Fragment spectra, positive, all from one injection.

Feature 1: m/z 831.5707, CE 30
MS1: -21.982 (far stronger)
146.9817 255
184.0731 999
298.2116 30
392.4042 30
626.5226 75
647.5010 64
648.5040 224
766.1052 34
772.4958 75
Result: Tentative composition C46H82NNaO8P+. Class: Glycerophospholipids. What was isolated is the M+1 isotope of that ion. tR 610 s.

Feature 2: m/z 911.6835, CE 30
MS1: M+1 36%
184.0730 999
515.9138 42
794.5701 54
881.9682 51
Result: Tentative composition C51H96N2O9P+. tR 612 s.
Peak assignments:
- 184.0730 C5H15NO4P+

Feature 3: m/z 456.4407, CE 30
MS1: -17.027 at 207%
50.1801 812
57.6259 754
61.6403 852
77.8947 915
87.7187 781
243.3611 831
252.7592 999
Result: Tentative composition C28H58NO3+. This ion alone may not settle the call. Much of the strong signal is not assigned to this ion. tR 612 s.

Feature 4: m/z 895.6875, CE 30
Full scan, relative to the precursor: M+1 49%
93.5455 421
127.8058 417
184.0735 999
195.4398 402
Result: Tentative composition C51H96N2O8P+. This scan alone may not settle the call. Much of the strong signal is not assigned to this ion. tR 612 s.

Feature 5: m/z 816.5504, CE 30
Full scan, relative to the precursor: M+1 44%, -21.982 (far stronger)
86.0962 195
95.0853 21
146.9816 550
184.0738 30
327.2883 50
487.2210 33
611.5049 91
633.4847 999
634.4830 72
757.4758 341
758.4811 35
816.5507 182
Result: Likely formula C45H80NO8P ([M+Na]+, ion C45H80NNaO8P+). tR 613 s.
Peak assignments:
- 816.5507 precursor
- 757.4758 C42H71NaO8P+ (C3H9N lost)
- 327.2883 C20H39O3+
- 146.9816 C2H5NaO4P+
- 86.0962 C5H12N+

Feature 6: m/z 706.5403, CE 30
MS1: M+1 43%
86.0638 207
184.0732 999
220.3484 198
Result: Likely formula C38H76NO8P ([M+H]+, ion C38H77NO8P+). Class: Glycerophospholipids. This scan alone may not settle the call. tR 613 s.
Peak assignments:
- 184.0732 C5H15NO4P+

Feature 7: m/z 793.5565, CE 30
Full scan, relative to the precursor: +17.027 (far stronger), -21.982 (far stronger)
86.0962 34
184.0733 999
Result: [M+H]+ of C45H78NO8P; a weak lead is PE-NMe2(20:5(5Z,8Z,11Z,14Z,17Z)/18:1(11Z)), CCC=CCC=CCC=CCC=CCC=CCCCC(=O)OCC(COP(=O)(O)OCCN(C)C)OC(=O)CCCCCCCCCC=CCCCCCC or something close to it. Class: Glycerophospholipids. What was isolated is the M+1 isotope of that ion. tR 613 s.

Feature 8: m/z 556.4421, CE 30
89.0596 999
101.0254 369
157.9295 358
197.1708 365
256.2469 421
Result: Tentative composition C28H62NO9+. tR 613 s.
Peak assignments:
- 89.0596 C4H9O2+

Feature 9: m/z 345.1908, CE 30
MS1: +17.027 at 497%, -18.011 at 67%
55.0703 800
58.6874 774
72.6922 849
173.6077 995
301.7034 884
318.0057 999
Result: Tentative composition C17H29O7+. This ion alone may not settle the call. Much of the strong signal is not assigned to this ion. tR 613 s.

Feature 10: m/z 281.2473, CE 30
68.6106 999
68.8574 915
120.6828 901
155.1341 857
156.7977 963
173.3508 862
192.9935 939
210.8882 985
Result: Tentative composition C18H33O2+. Much of the strong signal is not assigned to this ion. The spectrum may be mixed. tR 613 s.

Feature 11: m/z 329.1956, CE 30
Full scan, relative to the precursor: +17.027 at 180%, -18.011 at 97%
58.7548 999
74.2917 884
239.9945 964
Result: Tentative composition C17H29O6+. This ion alone may not settle the call. Much of the strong signal is not assigned to this ion. tR 614 s.

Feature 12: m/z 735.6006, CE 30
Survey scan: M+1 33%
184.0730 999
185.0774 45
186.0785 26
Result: Tentatively the lipid SM 35:0;O3 (C40H83N2O7P, [M+H]+). tR 614 s.
Peak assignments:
- 184.0730 C5H15NO4P+

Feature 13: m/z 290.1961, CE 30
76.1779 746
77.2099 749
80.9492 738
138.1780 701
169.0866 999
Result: Tentative composition C14H28NO5+. This scan alone may not settle the call. Much of the strong signal is not assigned to this ion. The spectrum may be mixed. tR 615 s.

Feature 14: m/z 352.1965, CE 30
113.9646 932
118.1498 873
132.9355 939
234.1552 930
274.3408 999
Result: Tentative composition C15H30NO8+. This ion alone may not settle the call. Much of the strong signal is not assigned to this ion. tR 615 s.

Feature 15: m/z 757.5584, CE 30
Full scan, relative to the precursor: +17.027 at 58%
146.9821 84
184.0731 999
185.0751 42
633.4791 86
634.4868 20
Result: Likely the lipid PC 34:3 (C42H78NO8P, [M+H]+). What was isolated is the M+1 isotope of that ion. tR 616 s.

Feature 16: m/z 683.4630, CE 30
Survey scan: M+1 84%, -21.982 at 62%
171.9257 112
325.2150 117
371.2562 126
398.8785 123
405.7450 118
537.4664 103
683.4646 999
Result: Tentative composition C43H64NaO5+. This ion alone may not settle the call. tR 616 s.

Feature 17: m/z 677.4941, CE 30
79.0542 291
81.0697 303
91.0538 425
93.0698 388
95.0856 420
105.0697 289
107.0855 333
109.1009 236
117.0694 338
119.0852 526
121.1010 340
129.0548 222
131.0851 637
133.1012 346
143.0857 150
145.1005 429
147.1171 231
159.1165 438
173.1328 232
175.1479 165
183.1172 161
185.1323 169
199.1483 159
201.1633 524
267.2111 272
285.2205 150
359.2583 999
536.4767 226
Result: Tentative composition C36H71NO8P+. What was isolated is the M+1 isotope of that ion. tR 616 s.

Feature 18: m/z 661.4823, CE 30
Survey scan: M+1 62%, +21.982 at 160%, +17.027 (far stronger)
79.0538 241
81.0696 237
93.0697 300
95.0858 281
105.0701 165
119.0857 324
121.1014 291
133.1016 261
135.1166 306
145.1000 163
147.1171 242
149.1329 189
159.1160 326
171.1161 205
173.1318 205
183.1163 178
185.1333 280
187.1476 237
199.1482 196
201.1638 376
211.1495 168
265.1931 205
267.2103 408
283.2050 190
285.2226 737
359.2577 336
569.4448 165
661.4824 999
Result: Low-mass fragments fit 173.1318 C13H17+, 171.1161 C13H15+, 159.1160 C12H15+, 135.1166 C10H15+, 121.1014 C9H13+, 119.0857 C9H11+, 105.0701 C8H9+, 93.0697 C7H9+, 81.0696 C6H9+, 79.0538 C6H7+. No confident formula. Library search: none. tR 616 s.

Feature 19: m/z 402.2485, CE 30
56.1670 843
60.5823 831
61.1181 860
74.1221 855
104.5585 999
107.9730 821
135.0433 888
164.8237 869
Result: Tentative composition C20H36NO7+. Much of the strong signal is not assigned to this ion. The spectrum may be mixed. tR 616 s.

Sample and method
Organism: Caenorhabditis elegans
Acquired on: Thermo Orbitrap ID-X Tribrid
Medium: NGM plates with OP50, 51 mM NaCl
Method: positive mode lipidomics, C18
Time: day 1 adult
Genotype: wild type
Material: whole worms (day 1 adults)
Run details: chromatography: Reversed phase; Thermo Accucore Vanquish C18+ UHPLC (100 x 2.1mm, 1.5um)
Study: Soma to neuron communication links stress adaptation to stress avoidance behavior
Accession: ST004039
